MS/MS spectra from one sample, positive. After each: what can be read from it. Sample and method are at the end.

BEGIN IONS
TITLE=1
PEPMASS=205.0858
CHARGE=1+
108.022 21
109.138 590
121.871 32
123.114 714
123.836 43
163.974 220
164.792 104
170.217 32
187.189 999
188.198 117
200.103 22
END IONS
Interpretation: The ion is C12H13O3+. A better scan would help confirm this. Some main peaks are unassigned, so the spectrum may be mixed. RT 815 s.

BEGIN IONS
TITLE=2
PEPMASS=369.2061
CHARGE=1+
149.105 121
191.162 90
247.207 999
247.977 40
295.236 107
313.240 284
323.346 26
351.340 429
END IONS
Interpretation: The ion is C23H29O4+. A better scan would help confirm this. RT 818 s.

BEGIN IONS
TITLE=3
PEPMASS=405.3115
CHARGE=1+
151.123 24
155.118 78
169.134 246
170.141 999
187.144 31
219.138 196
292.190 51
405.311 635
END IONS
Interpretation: Ion formula probably C24H41N2O3+. A better scan would help confirm this. RT 818 s.
Assigned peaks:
- 155.118: C8H15N2O+
- 169.134: C9H17N2O+
- 219.138: C14H19O2+
- 292.190: C17H26NO3+
- 405.311: C24H41N2O3+ precursor

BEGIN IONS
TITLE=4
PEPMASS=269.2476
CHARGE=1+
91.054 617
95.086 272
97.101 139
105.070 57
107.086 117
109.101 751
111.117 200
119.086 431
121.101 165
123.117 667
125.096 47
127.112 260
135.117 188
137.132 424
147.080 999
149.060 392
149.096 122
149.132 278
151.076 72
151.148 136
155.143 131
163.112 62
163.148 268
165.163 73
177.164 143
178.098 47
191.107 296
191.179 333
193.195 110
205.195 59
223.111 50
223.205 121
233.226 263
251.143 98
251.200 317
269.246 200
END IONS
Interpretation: Likely formula C17H32O2 ([M+H]+, ion C17H33O2+). A better scan would help confirm this. RT 822 s.
Assigned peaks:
- 91.054: C7H7+
- 95.086: C7H11+
- 97.101: C7H13+
- 105.070: C8H9+
- 107.086: C8H11+
- 109.101: C8H13+
- 111.117: C8H15+
- 119.086: C9H11+
- 121.101: C9H13+
- 123.117: C9H15+
- 125.096: C8H13O+
- 127.112: C8H15O+
- 135.117: C10H15+
- 137.132: C10H17+
- 151.148: C11H19+
- 155.143: C10H19O+
- 165.163: C12H21+
- 191.179: C14H23+
- 193.195: C14H25+
- 205.195: C15H25+
- 223.205: C15H27O+
- 233.226: C17H29+
- 269.246: C17H33O2+ precursor

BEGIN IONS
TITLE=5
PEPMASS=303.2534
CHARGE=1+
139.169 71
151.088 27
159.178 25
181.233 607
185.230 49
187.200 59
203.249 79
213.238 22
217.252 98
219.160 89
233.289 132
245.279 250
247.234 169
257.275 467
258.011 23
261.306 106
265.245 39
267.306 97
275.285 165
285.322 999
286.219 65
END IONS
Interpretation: Ion formula probably C17H35O4+. A better scan would help confirm this. Some main peaks are unassigned, so the spectrum may be mixed. RT 828 s.

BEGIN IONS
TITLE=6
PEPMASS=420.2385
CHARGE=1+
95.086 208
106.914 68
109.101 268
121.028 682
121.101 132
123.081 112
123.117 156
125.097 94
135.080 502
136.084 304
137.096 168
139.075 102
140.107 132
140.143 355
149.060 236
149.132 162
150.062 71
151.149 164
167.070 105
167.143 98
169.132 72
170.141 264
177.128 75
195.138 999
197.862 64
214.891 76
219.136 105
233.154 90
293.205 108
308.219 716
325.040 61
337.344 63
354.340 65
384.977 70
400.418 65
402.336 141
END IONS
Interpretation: Low-mass fragments fit 151.149 C11H19+, 140.143 C9H18N+, 123.117 C9H15+, 121.101 C9H13+, 109.101 C8H13+, 95.086 C7H11+. Formula: undetermined. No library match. RT 829 s.

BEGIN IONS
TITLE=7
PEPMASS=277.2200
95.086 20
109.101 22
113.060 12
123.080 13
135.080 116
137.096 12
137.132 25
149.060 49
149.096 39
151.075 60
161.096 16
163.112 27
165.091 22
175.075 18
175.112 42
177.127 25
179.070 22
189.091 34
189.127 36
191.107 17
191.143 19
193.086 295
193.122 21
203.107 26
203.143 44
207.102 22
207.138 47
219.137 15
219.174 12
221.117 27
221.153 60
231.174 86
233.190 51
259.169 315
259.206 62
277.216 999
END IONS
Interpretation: Formula: undetermined. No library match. RT 829 s.

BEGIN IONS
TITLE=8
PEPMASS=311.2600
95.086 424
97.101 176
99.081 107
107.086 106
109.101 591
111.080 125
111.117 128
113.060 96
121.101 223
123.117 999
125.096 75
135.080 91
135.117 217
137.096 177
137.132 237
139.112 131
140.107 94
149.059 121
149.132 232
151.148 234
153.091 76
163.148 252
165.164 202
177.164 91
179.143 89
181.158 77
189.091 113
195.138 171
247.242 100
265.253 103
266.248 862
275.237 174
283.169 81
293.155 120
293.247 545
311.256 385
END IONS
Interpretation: Ion formula probably C19H35O3+. RT 839 s.
Assigned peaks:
- 95.086: C7H11+
- 97.101: C7H13+
- 99.081: C6H11O+
- 107.086: C8H11+
- 109.101: C8H13+
- 111.080: C7H11O+
- 111.117: C8H15+
- 113.060: C6H9O2+
- 121.101: C9H13+
- 123.117: C9H15+
- 125.096: C8H13O+
- 135.080: C9H11O+
- 135.117: C10H15+
- 137.096: C9H13O+
- 137.132: C10H17+
- 139.112: C9H15O+
- 149.132: C11H17+
- 151.148: C11H19+
- 153.091: C9H13O2+
- 163.148: C12H19+
- 165.164: C12H21+
- 177.164: C13H21+
- 179.143: C12H19O+
- 181.158: C12H21O+
- 195.138: C12H19O2+
- 247.242: C18H31+
- 265.253: C18H33O+
- 275.237: C19H31O+
- 293.247: C19H33O2+
- 311.256: C19H35O3+ precursor

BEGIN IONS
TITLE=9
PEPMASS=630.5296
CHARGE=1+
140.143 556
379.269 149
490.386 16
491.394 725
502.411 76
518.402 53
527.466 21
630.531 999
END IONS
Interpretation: Candidate ion formulas, none certain: C36H72NO7+ (score 0.80, explains 93%). If C36H72NO7+: fragments: 518.402 C28H56NO7+, 502.411 C28H56NO6+, 491.394 C27H55O7+, 379.269 C19H39O7+, 140.143 C9H18N+. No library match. RT 845 s.

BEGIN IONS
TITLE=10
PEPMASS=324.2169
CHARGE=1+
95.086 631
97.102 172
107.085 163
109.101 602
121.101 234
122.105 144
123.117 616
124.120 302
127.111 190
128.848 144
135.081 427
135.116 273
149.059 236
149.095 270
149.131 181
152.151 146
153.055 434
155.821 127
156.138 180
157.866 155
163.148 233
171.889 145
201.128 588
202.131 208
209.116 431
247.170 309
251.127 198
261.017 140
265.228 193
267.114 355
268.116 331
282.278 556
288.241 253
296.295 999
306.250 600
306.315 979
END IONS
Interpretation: Ion formula probably C18H30NO4+. RT 850 s.

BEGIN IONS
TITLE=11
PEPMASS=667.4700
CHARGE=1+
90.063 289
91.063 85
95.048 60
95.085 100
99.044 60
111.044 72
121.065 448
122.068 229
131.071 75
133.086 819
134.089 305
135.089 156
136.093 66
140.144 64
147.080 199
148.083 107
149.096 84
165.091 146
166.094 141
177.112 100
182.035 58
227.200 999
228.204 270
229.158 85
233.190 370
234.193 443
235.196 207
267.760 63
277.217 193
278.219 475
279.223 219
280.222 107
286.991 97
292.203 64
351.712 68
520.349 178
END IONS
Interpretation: Low-mass fragments fit 140.144 C9H18N+, 95.085 C7H11+. Formula: undetermined. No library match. RT 855 s.

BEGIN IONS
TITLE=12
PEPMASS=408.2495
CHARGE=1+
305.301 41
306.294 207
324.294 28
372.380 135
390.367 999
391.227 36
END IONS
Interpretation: Ion formula probably C21H34N3O5+. A better scan would help confirm this. Some main peaks are unassigned, so the spectrum may be mixed. RT 867 s.

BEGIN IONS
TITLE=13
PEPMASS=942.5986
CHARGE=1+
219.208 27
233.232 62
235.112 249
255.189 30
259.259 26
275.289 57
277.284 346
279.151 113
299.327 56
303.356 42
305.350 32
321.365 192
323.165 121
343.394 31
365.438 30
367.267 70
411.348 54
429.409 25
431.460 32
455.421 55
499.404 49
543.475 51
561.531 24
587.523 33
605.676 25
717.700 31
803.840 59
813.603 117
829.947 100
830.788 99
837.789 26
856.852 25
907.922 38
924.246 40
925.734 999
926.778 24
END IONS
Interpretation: The ion is C46H88NO18+. A better scan would help confirm this. Some main peaks are unassigned, so the spectrum may be mixed. RT 868 s.

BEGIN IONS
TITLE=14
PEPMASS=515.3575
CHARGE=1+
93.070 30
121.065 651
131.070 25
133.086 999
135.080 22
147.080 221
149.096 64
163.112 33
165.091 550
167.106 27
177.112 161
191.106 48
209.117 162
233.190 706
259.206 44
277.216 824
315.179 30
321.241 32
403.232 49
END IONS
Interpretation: Tentatively CC(C)(C)CC(C)(C)c1ccc(OCCOCCOCCOCCOCCOCCOCCO)cc1 (C28H50O8, [M+H]+). RT 876 s.
Chance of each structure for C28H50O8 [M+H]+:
- CC(C)(C)CC(C)(C)c1ccc(OCCOCCOCCOCCOCCOCCOCCO)cc1, p=0.67
- CCCCCCCCc1ccc(OCCOCCOCCOCCOCCOCCOCCO)cc1, p=0.03
- not listed, p=0.30
Assigned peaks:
- 121.065: C8H9O+
- 147.080: C10H11O+
- 149.096: C10H13O+
- 165.091: C10H13O2+
- 191.106: C12H15O2+
- 209.117: C12H17O3+
- 233.190: C16H25O+
- 259.206: C18H27O+
- 277.216: C18H29O2+
- 403.232: C20H35O8+

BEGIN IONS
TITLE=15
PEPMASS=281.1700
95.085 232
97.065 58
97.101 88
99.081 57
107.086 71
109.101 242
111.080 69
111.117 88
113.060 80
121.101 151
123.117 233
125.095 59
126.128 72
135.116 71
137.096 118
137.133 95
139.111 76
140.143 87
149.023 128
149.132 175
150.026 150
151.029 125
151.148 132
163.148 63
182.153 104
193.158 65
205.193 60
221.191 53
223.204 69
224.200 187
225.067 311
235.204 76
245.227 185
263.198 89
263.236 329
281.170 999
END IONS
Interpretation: Low-mass fragments fit 151.148 C11H19+, 149.132 C11H17+, 137.133 C10H17+, 126.128 C8H16N+, 123.117 C9H15+, 121.101 C9H13+, 111.117 C8H15+, 109.101 C8H13+, 107.086 C8H11+, 99.081 C6H11O+, 97.101 C7H13+, 95.085 C7H11+. Formula: undetermined. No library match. RT 877 s.

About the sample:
Species: Homo sapiens
MS platform: LTQ Orbitrap Velos
Preparation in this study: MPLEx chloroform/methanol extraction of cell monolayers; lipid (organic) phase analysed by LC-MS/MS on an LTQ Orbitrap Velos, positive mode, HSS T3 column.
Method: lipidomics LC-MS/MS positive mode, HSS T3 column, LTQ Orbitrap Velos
Material: primary human airway epithelial cells
Treatment: icMERS-CoV infection
Time: 36 h
Data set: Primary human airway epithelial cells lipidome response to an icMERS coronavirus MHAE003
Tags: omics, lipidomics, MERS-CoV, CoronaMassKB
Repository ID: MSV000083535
